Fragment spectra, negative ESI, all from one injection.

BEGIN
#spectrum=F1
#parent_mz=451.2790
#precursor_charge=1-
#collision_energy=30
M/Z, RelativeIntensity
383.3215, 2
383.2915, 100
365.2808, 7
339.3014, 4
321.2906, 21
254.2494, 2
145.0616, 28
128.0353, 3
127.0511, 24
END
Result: No annotation. Eluted at 3.1 min.

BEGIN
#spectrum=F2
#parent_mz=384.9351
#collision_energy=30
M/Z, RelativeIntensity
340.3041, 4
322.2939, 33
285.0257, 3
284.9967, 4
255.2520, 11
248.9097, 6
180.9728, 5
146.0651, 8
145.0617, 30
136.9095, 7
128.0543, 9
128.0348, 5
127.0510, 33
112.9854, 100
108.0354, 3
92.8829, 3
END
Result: Likely inorganic or metal-containing ion. A better scan would help confirm this. Eluted at 3.1 min.

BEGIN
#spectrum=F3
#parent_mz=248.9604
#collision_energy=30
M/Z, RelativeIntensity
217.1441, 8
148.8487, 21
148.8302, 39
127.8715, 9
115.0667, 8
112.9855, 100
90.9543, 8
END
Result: Likely inorganic or metal-containing ion. Eluted at 3.1 min.

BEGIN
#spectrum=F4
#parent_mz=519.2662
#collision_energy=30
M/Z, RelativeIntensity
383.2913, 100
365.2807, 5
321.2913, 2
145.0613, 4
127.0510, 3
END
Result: No confident match or formula. Eluted at 3.1 min.

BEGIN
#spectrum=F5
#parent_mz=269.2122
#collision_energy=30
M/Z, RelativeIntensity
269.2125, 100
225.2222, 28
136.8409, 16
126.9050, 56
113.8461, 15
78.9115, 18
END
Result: Best ion formula, uncertain: C16H29O3-. A better scan would help confirm this. Eluted at 3.1 min.

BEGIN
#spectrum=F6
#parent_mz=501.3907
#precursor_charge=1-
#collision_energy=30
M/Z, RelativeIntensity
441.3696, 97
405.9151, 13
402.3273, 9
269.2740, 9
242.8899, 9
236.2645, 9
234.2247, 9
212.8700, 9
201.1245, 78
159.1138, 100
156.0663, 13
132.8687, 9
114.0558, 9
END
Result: Tentative formulas, best first: C27H53N2O6- (69% of fragment height). Mass differences fit C2H4O2 to 441.3696. Eluted at 3.1 min.

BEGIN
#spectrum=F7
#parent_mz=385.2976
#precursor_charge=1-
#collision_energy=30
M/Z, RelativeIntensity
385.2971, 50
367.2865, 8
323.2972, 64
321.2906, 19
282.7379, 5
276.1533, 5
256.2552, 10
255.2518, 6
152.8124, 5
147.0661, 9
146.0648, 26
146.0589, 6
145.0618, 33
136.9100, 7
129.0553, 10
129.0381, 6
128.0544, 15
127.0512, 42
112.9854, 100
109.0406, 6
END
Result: Mass differences fit C5H7NO3 to 256.2552. Eluted at 3.2 min.

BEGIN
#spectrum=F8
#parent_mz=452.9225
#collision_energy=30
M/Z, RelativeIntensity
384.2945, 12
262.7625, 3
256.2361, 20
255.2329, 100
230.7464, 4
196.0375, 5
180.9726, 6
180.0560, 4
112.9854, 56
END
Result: Likely inorganic or metal-containing ion. A better scan would help confirm this. The spectrum may be mixed. Eluted at 3.2 min.

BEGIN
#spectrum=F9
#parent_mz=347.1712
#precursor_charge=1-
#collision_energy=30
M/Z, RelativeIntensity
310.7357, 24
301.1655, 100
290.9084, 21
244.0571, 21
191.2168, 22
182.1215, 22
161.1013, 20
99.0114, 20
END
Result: Best ion formula, uncertain: C16H27O8-. Some main peaks are unassigned, so the spectrum may be mixed. Eluted at 3.2 min.

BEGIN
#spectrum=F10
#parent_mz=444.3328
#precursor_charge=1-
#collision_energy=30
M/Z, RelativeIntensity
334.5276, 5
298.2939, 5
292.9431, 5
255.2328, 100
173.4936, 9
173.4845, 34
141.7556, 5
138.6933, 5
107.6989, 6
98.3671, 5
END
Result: Ion formula C24H46NO6-; adduct and structure open. Eluted at 3.2 min.

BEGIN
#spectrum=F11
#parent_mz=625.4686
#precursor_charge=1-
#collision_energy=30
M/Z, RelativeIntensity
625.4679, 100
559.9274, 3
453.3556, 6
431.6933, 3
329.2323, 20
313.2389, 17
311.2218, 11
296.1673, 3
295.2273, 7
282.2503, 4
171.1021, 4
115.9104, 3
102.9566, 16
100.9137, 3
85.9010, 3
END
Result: Fragments: 329.2323 C18H33O5-, 313.2389 C18H33O4-. Best ion formula, uncertain: C36H65O8-. Eluted at 3.2 min.

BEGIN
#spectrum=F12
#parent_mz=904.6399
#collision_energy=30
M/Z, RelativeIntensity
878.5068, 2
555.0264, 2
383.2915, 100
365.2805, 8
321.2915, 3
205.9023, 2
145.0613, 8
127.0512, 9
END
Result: Not annotated. Eluted at 3.2 min.

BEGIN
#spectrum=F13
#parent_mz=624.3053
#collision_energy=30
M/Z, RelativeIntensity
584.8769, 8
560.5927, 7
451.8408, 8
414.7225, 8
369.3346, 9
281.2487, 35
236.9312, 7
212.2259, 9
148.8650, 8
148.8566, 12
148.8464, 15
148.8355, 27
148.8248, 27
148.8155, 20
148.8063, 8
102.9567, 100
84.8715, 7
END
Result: Best ion formula, uncertain: C27H53ClNNaO9P-. This ion alone may not settle the call. Eluted at 3.3 min.

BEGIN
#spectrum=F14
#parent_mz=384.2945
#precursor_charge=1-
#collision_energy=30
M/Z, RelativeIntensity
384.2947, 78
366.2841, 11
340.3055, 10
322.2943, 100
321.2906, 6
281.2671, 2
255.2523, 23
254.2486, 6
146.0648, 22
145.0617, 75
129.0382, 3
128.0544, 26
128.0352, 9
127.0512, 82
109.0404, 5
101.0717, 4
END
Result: Ion formula C21H39N2O4-; adduct and structure open. The selected precursor is its M+1 isotope peak. Eluted at 3.3 min.

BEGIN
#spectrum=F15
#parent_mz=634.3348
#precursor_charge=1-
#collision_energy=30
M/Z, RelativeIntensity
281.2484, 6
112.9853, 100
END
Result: Ion formula C28H54NNaO11P-; adduct and structure open. This ion alone may not settle the call. Eluted at 3.3 min.

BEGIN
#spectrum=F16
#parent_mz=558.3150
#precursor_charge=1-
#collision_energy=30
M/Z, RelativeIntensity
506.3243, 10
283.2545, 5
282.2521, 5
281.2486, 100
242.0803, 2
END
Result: Likely the lipid LPC 18:1 (C26H52NO7P, [M+Cl]-). The selected precursor is its M+2 isotope peak. Eluted at 3.3 min.

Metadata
Organism or sample type: Helicoverpa armigera
Mass spectrometer: Thermo Fusion Tribrid Orbitrap
Method: negative mode
Material: whole larvae
Treatment: artificial diet (control)
Medium: artificial diet
Time: late response (48 h)
Sample metadata: chromatography: Reversed phase; ACQUITY UPLC HSS T3 (100 x 2.1mm,1.8um)
Study: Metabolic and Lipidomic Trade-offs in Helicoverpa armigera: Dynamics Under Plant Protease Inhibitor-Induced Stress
